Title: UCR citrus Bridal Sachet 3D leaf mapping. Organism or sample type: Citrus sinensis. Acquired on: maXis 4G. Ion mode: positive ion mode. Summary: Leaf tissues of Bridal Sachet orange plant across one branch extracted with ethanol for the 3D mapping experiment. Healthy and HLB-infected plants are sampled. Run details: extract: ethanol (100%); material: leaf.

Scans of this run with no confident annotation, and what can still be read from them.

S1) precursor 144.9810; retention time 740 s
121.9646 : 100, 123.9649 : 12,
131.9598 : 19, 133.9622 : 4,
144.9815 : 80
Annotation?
Reads as inorganic or metal-containing ion.

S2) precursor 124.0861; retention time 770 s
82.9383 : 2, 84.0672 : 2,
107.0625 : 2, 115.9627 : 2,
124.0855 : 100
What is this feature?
Composition C6H10N3+; not identified further. This scan alone may not settle the call.

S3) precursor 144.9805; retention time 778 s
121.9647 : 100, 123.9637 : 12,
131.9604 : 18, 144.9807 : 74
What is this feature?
Reads as inorganic or metal-containing ion.

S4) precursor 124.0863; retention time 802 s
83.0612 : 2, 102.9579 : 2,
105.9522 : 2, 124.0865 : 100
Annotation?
Composition C6H10N3+; not identified further. This scan alone may not settle the call.

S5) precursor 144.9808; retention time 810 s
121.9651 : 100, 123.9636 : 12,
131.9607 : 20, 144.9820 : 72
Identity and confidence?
Reads as inorganic or metal-containing ion.

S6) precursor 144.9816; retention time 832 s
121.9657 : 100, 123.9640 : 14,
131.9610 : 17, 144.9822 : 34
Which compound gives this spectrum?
Reads as inorganic or metal-containing ion.

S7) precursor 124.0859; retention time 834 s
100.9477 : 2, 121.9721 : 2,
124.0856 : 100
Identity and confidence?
Tentative composition C6H10N3+. This scan alone may not settle the call.

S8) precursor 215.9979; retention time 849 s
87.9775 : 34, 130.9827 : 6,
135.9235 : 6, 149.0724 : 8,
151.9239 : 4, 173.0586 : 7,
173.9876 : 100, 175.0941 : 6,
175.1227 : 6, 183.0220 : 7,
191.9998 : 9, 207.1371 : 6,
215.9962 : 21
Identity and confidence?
Reads as inorganic or metal-containing ion. This scan alone may not settle the call.
